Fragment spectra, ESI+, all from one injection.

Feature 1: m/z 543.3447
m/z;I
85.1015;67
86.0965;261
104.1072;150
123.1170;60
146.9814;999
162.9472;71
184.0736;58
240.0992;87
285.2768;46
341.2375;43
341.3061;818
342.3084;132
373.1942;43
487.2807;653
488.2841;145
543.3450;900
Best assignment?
Mass differences fit C4H8 to 487.2807. Small ions: 123.1170 C9H15+, 86.0965 C5H12N+. Observed at 513 s.

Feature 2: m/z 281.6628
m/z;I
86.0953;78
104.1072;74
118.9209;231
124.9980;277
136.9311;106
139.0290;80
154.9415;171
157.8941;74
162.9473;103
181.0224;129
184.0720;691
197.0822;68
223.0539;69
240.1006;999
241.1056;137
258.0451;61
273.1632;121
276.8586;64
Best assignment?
Unassigned. Observed at 513 s.

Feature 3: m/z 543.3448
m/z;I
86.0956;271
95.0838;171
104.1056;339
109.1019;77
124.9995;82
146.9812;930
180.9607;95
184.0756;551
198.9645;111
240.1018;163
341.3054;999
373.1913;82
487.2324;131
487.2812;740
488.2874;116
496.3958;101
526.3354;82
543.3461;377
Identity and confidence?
Mass differences fit C4H8 to 487.2812. Observed at 515 s.

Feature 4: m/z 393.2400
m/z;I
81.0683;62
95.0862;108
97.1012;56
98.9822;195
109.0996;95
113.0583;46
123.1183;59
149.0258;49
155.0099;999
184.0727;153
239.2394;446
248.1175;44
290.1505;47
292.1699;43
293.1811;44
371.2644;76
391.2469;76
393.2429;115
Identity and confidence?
Best ion formula, uncertain: C19H38O6P+. This scan alone may not settle the call. Observed at 516 s.
Peak formulas, by exact mass: 95.0862: C7H11+ | 97.1012: C7H13+ | 155.0099: C3H8O5P+ | 393.2429: precursor

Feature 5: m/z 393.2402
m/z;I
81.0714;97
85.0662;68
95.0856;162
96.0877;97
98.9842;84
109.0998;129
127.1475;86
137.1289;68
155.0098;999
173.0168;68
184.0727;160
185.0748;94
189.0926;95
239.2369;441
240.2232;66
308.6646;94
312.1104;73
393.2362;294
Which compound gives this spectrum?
Best ion formula, uncertain: C19H38O6P+. Observed at 517 s.
Peak formulas, by exact mass: 95.0856: C7H11+ | 98.9842: H4O4P+ | 127.1475: C9H19+ | 155.0098: C3H8O5P+ | 239.2369: C16H31O+ | 393.2362: precursor

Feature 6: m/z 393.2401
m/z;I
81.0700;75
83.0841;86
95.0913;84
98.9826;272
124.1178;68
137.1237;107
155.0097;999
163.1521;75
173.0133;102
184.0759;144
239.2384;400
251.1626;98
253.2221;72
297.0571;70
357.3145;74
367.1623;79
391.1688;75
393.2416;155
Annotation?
Best ion formula, uncertain: C19H38O6P+. This scan alone may not settle the call. Observed at 518 s.

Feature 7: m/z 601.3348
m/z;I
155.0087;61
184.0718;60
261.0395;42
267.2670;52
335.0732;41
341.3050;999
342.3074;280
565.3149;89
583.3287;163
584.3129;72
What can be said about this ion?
Probably LPI 18:0, C27H53O12P, as [M+H]+. Observed at 519 s.
Peak formulas, by exact mass: 261.0395: C13H9O6+ | 267.2670: C18H35O+ | 335.0732: C9H20O11P+ | 341.3050: C21H41O3+

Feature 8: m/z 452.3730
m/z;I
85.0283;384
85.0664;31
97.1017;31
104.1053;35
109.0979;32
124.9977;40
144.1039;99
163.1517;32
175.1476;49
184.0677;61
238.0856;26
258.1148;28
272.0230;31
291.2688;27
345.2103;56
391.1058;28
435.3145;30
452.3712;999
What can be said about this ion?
Best ion formula, uncertain: C27H50NO4+. Observed at 520 s.
Peak formulas, by exact mass: 85.0283: C4H5O2+ | 97.1017: C7H13+ | 175.1476: C13H19+ | 452.3712: precursor

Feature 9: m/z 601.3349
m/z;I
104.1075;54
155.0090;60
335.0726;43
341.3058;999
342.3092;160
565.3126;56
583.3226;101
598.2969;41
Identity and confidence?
Ion formula C27H54O12P+; adduct and structure open. This scan alone may not settle the call. Observed at 521 s.

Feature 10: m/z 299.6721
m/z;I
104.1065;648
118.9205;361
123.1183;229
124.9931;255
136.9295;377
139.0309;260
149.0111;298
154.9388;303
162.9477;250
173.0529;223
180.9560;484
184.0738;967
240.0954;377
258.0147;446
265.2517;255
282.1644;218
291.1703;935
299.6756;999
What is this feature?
Unassigned. Observed at 521 s.

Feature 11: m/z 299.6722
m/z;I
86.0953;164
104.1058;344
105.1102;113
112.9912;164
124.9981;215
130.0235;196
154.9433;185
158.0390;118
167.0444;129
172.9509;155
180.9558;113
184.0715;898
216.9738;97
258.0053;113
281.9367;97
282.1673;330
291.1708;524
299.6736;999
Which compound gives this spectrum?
No confident match or formula. Observed at 523 s.

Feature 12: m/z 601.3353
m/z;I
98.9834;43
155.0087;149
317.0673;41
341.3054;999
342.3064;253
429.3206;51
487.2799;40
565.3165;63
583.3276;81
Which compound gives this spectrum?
Best ion formula, uncertain: C27H54O12P+. This scan alone may not settle the call. Observed at 526 s.

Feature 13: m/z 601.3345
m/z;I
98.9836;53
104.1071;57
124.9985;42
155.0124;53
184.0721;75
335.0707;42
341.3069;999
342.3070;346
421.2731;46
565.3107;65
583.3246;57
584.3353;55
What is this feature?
Ion formula C27H54O12P+; adduct and structure open. This scan alone may not settle the call. Observed at 527 s.

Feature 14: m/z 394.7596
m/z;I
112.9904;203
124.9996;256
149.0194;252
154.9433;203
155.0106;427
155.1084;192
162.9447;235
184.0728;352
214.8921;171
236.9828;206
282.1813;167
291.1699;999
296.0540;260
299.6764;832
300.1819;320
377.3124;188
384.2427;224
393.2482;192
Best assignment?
Unknown. Observed at 527 s.

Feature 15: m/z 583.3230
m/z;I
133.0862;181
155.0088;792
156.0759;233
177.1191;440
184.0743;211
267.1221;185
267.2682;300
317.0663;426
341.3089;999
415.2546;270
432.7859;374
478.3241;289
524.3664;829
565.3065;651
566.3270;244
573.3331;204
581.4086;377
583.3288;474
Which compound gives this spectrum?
Best ion formula, uncertain: C32H48NaO8+. This scan alone may not settle the call. Observed at 527 s.

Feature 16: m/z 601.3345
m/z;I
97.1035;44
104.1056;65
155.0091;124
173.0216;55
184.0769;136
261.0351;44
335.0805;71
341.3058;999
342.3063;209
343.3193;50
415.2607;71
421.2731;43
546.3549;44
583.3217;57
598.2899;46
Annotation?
Ion formula C27H54O12P+; adduct and structure open. Observed at 528 s.

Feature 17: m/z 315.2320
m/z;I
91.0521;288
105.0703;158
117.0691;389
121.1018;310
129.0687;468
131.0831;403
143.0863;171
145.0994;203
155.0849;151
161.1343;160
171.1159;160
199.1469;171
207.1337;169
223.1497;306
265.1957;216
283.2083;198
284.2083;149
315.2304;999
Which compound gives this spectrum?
Best ion formula, uncertain: C21H31O2+. Observed at 529 s.

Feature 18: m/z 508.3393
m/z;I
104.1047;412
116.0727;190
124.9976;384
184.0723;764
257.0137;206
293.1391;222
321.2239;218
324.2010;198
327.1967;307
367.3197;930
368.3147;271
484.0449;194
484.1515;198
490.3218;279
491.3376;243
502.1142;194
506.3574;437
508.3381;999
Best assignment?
Best ion formula, uncertain: C25H51NO7P+. Observed at 530 s.

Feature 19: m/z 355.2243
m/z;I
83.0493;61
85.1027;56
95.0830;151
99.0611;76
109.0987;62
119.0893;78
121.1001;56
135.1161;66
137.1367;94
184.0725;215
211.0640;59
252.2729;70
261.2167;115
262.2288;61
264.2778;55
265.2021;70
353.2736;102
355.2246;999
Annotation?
Small ions: 135.1161 C10H15+, 83.0493 C5H7O+. Observed at 530 s.

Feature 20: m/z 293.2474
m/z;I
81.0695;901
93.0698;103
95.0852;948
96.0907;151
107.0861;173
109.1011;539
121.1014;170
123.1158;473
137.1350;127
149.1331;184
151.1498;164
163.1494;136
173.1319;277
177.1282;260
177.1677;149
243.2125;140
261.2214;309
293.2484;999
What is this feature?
Ion formula C19H33O2+; adduct and structure open. This scan alone may not settle the call. Observed at 533 s.
Peak formulas, by exact mass: 81.0695: C6H9+ | 93.0698: C7H9+ | 95.0852: C7H11+ | 107.0861: C8H11+ | 109.1011: C8H13+ | 121.1014: C9H13+ | 123.1158: C9H15+ | 149.1331: C11H17+ | 261.2214: C18H29O+ (CH4O lost) | 293.2484: precursor

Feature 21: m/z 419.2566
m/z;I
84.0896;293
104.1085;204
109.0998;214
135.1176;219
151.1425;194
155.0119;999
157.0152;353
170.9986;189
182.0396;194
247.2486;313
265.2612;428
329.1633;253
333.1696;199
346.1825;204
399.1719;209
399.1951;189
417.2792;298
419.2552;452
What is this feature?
Best ion formula, uncertain: C21H40O6P+. This scan alone may not settle the call. Observed at 533 s.

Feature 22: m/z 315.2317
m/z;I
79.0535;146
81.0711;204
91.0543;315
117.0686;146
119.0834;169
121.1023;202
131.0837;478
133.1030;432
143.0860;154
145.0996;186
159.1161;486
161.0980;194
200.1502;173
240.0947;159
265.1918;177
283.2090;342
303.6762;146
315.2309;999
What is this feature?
Ion formula C21H31O2+; adduct and structure open. Much of the strong signal is not assigned to this ion. Observed at 533 s.

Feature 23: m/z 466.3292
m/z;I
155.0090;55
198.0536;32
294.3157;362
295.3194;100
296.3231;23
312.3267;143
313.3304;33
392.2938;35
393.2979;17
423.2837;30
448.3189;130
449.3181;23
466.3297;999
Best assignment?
Ion formula C23H49NO6P+; adduct and structure open. This scan alone may not settle the call. Observed at 533 s.

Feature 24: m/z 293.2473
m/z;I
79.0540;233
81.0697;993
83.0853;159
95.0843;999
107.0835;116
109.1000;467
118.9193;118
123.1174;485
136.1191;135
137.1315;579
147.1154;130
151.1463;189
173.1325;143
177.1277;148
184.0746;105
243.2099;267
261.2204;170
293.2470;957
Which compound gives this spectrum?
Ion formula C19H33O2+; adduct and structure open. This scan alone may not settle the call. Observed at 534 s.
Peak formulas, by exact mass: 79.0540: C6H7+ | 81.0697: C6H9+ | 83.0853: C6H11+ | 95.0843: C7H11+ | 109.1000: C8H13+ | 123.1174: C9H15+ | 137.1315: C10H17+ | 177.1277: C12H17O+ | 243.2099: C18H27+ (CH6O2 lost) | 261.2204: C18H29O+ (CH4O lost) | 293.2470: precursor

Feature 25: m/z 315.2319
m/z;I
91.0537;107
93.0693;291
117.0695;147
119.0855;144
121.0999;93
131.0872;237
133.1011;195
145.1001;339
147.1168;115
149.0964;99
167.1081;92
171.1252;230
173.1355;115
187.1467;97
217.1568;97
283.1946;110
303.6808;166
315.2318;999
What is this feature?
Best ion formula, uncertain: C21H31O2+. Observed at 534 s.

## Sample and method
Sample origin: Homo sapiens
MS platform: maXis 4G
Preparation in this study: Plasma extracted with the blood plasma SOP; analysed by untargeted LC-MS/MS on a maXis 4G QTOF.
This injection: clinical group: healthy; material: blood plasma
Dataset: Nobel twin study blood plasma
